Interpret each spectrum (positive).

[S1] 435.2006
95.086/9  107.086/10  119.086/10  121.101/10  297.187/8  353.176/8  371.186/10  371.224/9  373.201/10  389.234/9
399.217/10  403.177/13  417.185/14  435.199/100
Ion formula probably C23H31O8+. Estimated probability 0.80. Retention 8.3 min.
Peaks:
95.086: C7H11+
107.086: C8H11+
119.086: C9H11+
121.101: C9H13+
371.186: C22H27O5+ (loss of CH2O2 + H2O)
373.201: C22H29O5+ (loss of CH2O3)
435.199: precursor

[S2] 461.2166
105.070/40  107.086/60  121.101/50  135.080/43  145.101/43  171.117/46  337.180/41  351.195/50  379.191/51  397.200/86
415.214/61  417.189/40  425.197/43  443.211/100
Ion C25H33O8+, likely [M+H]+ of C25H32O8; structure open. Estimated probability 0.83. Retention 7.5 min.
Peaks:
105.070: C8H9+
107.086: C8H11+
121.101: C9H13+
135.080: C9H11O+
145.101: C11H13+
171.117: C13H15+
337.180: C22H25O3+
351.195: C23H27O3+
379.191: C24H27O4+ (loss of CH6O4)
425.197: C25H29O6+ (loss of 2 H2O)

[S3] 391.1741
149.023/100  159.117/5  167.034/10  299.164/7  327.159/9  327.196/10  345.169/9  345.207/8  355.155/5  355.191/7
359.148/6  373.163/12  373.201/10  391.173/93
Losses from the precursor: H2O to 373.163. Tentative formulas, best first: C21H27O7+ (56% of fragment height). Top candidate: [M+H]+ of C21H26O7. Assuming C21H27O7+: fragment formulas: 327.159 C20H23O4+, 299.164 C19H23O3+, 167.034 C8H7O4+, 159.117 C12H15+, 149.023 C8H5O3+. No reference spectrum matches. Retention 7.7 min.

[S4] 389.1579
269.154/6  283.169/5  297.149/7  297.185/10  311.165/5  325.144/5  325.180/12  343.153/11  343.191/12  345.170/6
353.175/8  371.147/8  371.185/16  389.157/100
Ion formula probably C19H26NaO7+. Retention 7.5 min.

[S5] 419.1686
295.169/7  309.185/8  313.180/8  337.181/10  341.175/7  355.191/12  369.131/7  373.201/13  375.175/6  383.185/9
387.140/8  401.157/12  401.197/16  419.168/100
The ion is C22H27O8+. This scan alone may not settle the call. Estimated probability 0.93. Retention 7.5 min.
Peaks:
295.169: C20H23O2+
313.180: C20H25O3+
341.175: C21H25O4+ (loss of CH2O4)
419.168: precursor

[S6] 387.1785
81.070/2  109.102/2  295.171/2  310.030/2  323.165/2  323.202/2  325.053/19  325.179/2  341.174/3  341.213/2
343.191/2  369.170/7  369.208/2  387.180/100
Ion formula probably C22H27O6+. This scan alone may not settle the call. Retention 8.0 min.

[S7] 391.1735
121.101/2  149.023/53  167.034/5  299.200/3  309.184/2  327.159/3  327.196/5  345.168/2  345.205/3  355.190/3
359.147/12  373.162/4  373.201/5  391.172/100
Losses from the precursor: CH4O to 359.147. Tentative formulas, best first: C19H28NaO7+ (59% of fragment height). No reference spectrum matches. Retention 8.1 min.

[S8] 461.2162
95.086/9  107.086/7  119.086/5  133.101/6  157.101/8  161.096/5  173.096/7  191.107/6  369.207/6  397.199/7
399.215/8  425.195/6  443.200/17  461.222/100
Losses from the precursor: 2 H2O to 425.195. Fragments with one fitting formula: 157.101 C12H13+, 133.101 C10H13+, 119.086 C9H11+, 107.086 C8H11+, 95.086 C7H11+. No formula scored well. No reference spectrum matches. Retention 8.1 min.

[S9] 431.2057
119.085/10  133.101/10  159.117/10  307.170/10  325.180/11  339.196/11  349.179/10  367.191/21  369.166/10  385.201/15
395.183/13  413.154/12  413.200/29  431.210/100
Losses from the precursor: CH2O2 to 385.201, CH2O2 + H2O to 367.191. Fragments with one fitting formula: 159.117 C12H15+, 133.101 C10H13+, 119.085 C9H11+. No formula scored well. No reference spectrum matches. Retention 7.5 min.

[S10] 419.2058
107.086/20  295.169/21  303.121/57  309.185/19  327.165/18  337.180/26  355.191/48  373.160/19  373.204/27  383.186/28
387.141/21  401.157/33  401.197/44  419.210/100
The ion is C23H31O7+. Estimated probability 0.94. Retention 7.3 min.
Peaks:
107.086: C8H11+
295.169: C20H23O2+
309.185: C21H25O2+
337.180: C22H25O3+ (loss of CH6O4)
355.191: C22H27O4+ (loss of CH2O2 + H2O)
383.186: C23H27O5+ (loss of 2 H2O)
401.197: C23H29O6+ (loss of H2O)
419.210: precursor

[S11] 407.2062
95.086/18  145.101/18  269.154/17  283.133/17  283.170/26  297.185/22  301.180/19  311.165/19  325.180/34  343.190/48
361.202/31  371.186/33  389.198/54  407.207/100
Ion C22H31O7+, likely [M+H]+ of C22H30O7; structure open. Estimated probability 0.83. Retention 7.8 min.
Peaks:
95.086: C7H11+
145.101: C11H13+
269.154: C18H21O2+
283.170: C19H23O2+
297.185: C20H25O2+
301.180: C19H25O3+
311.165: C20H23O3+ (loss of C2H8O4)
325.180: C21H25O3+ (loss of CH6O4)
343.190: C21H27O4+ (loss of CH2O2 + H2O)
361.202: C21H29O5+ (loss of CH2O2)
371.186: C22H27O5+ (loss of 2 H2O)
407.207: precursor

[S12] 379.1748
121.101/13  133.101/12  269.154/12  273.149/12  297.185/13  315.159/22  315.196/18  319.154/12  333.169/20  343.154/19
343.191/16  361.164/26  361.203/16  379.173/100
Ion C20H27O7+, likely [M+H]+ of C20H26O7; structure open. This scan alone may not settle the call. Estimated probability 0.77. Retention 7.8 min.
Peaks:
121.101: C9H13+
133.101: C10H13+
269.154: C18H21O2+
273.149: C17H21O3+
315.159: C19H23O4+ (loss of CH2O2 + H2O)
319.154: C18H23O5+ (loss of C2H4O2)
333.169: C19H25O5+ (loss of CH2O2)
343.154: C20H23O5+ (loss of 2 H2O)
361.164: C20H25O6+ (loss of H2O)
379.173: precursor
Structure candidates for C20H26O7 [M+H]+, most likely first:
0.06 COC1=C(CO)C2CC(=O)OC3CC4CCC(O)C(=O)C4(C)C(C1=O)C32C
0.04 COC(=O)C1C2C3(CC(O)C(O)C2(C)C(=O)O3)C2CCC3(C)CC12CC3=O
0.90 something else

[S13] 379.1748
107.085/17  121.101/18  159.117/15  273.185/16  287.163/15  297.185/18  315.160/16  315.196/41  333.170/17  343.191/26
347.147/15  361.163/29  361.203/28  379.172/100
Losses from the precursor: CH2O2 to 333.170, CH2O2 + H2O to 315.160. Fragments with one fitting formula: 159.117 C12H15+, 121.101 C9H13+, 107.085 C8H11+. No formula scored well. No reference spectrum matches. Retention 8.3 min.

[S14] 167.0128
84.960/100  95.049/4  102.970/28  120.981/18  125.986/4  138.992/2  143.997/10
Reads as inorganic or metal-containing ion. Estimated probability 0.80. Retention 7.9 min.

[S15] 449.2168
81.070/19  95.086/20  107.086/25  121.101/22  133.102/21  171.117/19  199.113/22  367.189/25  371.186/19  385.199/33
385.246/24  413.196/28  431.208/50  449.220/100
Losses from the precursor: 2 H2O to 413.196. Fragments with one fitting formula: 171.117 C13H15+, 133.102 C10H13+, 121.101 C9H13+, 107.086 C8H11+, 95.086 C7H11+, 81.070 C6H9+. No formula scored well. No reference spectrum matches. Retention 7.8 min.

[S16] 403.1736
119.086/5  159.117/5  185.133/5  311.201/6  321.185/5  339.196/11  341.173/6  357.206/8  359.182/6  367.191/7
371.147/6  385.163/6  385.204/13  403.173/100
Losses from the precursor: H2O to 385.163, CH4O to 371.147. Fragments with one fitting formula: 159.117 C12H15+, 119.086 C9H11+. No formula scored well. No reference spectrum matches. Retention 8.4 min.

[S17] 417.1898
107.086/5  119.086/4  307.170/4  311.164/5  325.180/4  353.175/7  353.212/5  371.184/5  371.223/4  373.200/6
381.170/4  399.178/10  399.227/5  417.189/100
The ion is C23H29O7+. This scan alone may not settle the call. Estimated probability 0.92. Retention 7.9 min.
Peaks:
107.086: C8H11+
119.086: C9H11+
307.170: C21H23O2+
311.164: C20H23O3+
325.180: C21H25O3+ (loss of C2H4O4)
353.175: C22H25O4+ (loss of CH2O2 + H2O)
381.170: C23H25O5+ (loss of 2 H2O)
417.189: precursor

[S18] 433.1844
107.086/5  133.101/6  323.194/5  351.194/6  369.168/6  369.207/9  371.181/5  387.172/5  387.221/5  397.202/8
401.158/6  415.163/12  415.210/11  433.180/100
Losses from the precursor: CH4O to 401.158, CH2O2 + H2O to 369.168. Fragments with one fitting formula: 133.101 C10H13+, 107.086 C8H11+. No formula scored well. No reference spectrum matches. Retention 7.9 min.

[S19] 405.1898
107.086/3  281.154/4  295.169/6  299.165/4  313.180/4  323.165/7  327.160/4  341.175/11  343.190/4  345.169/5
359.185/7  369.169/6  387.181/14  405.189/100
Ion C22H29O7+, likely [M+H]+ of C22H28O7; structure open. Estimated probability 0.82. Retention 7.4 min.
Peaks:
107.086: C8H11+
281.154: C19H21O2+
295.169: C20H23O2+
299.165: C19H23O3+
313.180: C20H25O3+ (loss of C2H4O4)
323.165: C21H23O3+ (loss of CH6O4)
327.160: C20H23O4+ (loss of C2H6O3)
341.175: C21H25O4+ (loss of CH2O2 + H2O)
343.190: C21H27O4+ (loss of CH2O3)
345.169: C20H25O5+ (loss of C2H4O2)
359.185: C21H27O5+ (loss of CH2O2)
369.169: C22H25O5+ (loss of 2 H2O)
387.181: C22H27O6+ (loss of H2O)
405.189: precursor

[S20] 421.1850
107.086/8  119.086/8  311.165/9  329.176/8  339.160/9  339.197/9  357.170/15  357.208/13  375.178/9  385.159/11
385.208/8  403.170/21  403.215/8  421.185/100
Ion formula probably C22H29O8+. Estimated probability 0.81. Retention 7.3 min.
Peaks:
107.086: C8H11+
119.086: C9H11+
311.165: C20H23O3+
339.160: C21H23O4+ (loss of CH6O4)
357.170: C21H25O5+ (loss of CH2O2 + H2O)
421.185: precursor

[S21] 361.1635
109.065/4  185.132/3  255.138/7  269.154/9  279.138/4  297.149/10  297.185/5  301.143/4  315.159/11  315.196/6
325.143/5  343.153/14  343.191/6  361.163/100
Ion C20H25O6+, likely [M+H]+ of C20H24O6; structure open. Estimated probability 0.87. Retention 7.7 min.
Peaks:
109.065: C7H9O+
185.132: C14H17+
255.138: C17H19O2+
269.154: C18H21O2+ (loss of C2H4O4)
279.138: C19H19O2+ (loss of CH6O4)
297.149: C19H21O3+ (loss of CH2O2 + H2O)
301.143: C18H21O4+ (loss of C2H4O2)
315.159: C19H23O4+ (loss of CH2O2)
325.143: C20H21O4+ (loss of 2 H2O)
343.153: C20H23O5+ (loss of H2O)
361.163: precursor

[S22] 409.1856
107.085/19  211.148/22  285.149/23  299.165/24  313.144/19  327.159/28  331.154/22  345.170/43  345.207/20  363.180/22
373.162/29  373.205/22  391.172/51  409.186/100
Ion C21H29O8+, likely [M+H]+ of C21H28O8; structure open. Estimated probability 0.92. Retention 7.5 min.
Peaks:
107.085: C8H11+
211.148: C16H19+
285.149: C18H21O3+
299.165: C19H23O3+
313.144: C19H21O4+ (loss of C2H8O4)
327.159: C20H23O4+ (loss of CH6O4)
331.154: C19H23O5+ (loss of C2H6O3)
345.170: C20H25O5+ (loss of CH2O2 + H2O)
363.180: C20H27O6+ (loss of CH2O2)
409.186: precursor

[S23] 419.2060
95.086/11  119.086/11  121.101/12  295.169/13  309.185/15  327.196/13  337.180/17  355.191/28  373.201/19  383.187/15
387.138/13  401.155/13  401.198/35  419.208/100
Ion C23H31O7+, likely [M+H]+ of C23H30O7; structure open. Estimated probability 0.72. Retention 7.7 min.
Peaks:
95.086: C7H11+
119.086: C9H11+
121.101: C9H13+
295.169: C20H23O2+
309.185: C21H25O2+
327.196: C21H27O3+ (loss of C2H4O4)
337.180: C22H25O3+ (loss of CH6O4)
355.191: C22H27O4+ (loss of CH2O2 + H2O)
373.201: C22H29O5+ (loss of CH2O2)
383.187: C23H27O5+ (loss of 2 H2O)
419.208: precursor

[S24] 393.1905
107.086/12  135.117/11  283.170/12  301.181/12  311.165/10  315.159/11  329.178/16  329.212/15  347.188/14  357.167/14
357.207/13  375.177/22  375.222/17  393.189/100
The ion is C21H29O7+. Estimated probability 0.92. Retention 8.4 min.
Peaks:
107.086: C8H11+
135.117: C10H15+
311.165: C20H23O3+ (loss of CH6O4)
315.159: C19H23O4+ (loss of C2H6O3)
393.189: precursor

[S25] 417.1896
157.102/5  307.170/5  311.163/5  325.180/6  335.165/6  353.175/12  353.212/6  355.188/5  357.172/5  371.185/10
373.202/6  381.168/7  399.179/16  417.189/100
The ion is C23H29O7+. This scan alone may not settle the call. Estimated probability 0.94. Retention 7.4 min.
Peaks:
157.102: C12H13+
307.170: C21H23O2+
311.163: C20H23O3+
325.180: C21H25O3+ (loss of C2H4O4)
335.165: C22H23O3+ (loss of CH6O4)
353.175: C22H25O4+ (loss of CH2O2 + H2O)
371.185: C22H27O5+ (loss of CH2O2)
373.202: C22H29O5+ (loss of CO2)
417.189: precursor

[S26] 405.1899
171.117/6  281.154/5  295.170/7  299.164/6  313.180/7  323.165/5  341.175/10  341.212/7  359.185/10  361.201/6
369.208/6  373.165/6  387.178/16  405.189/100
Ion C22H29O7+, likely [M+H]+ of C22H28O7; structure open. Estimated probability 0.86. Retention 8.0 min.
Peaks:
171.117: C13H15+
281.154: C19H21O2+
295.170: C20H23O2+
299.164: C19H23O3+
313.180: C20H25O3+ (loss of C2H4O4)
323.165: C21H23O3+ (loss of CH6O4)
341.175: C21H25O4+ (loss of CH2O2 + H2O)
359.185: C21H27O5+ (loss of CH2O2)
361.201: C21H29O5+ (loss of CO2)
373.165: C21H25O6+ (loss of CH4O)
405.189: precursor

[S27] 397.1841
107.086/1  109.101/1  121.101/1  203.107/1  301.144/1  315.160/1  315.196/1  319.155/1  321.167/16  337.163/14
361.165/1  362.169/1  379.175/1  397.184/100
Ion formula probably C20H29O8+. This ion alone may not settle the call. Retention 7.7 min.

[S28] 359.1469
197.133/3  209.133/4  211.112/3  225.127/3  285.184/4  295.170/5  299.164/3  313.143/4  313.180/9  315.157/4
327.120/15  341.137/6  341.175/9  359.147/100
Probably not a sample metabolite as such: calcium adduct ion, CaC18H27N2OS+. Estimated probability 0.56. Retention 8.2 min.

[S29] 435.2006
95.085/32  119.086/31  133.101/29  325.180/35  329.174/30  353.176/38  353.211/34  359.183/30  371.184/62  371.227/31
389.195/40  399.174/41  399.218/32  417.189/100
Losses from the precursor: CH2O2 to 389.195, CH2O2 + H2O to 371.184. Fragments with one fitting formula: 133.101 C10H13+, 119.086 C9H11+, 95.085 C7H11+. No formula scored well. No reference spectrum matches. Retention 7.7 min.

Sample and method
Source given for the study: environmental samples
Mass spectrometer: Q Exactive
Extract: solid phase extraction (PPL), methanol
Method: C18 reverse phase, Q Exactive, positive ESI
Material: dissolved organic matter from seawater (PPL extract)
Study: Lab ETNP 2017 and 2018
